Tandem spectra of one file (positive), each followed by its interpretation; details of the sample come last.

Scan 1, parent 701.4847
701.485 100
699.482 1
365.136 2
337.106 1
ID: Best ion formula, uncertain: C36H70NaO11+. This scan alone may not settle the call. Observed at 8.4 min.

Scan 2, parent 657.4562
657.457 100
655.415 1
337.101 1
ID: Composition C34H66NaO10+; not identified further. Another ion of the same compound would help confirm this. Observed at 8.5 min.

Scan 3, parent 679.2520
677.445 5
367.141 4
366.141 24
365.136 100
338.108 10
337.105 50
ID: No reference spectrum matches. Tentative formulas, best first: C40H39O10+ 0.17. Observed at 8.7 min.

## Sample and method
Organism or sample type: Homo sapiens
Mass spectrometer: maXis
Preparation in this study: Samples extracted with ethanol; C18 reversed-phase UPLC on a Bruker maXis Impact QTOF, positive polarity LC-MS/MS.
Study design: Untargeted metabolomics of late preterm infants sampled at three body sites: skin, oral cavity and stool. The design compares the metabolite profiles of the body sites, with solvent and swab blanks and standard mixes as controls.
Method: C18 RP-UPLC maXis Impact positive mode
Clinical group: healthy late preterm infant
Material: skin swab
Tags: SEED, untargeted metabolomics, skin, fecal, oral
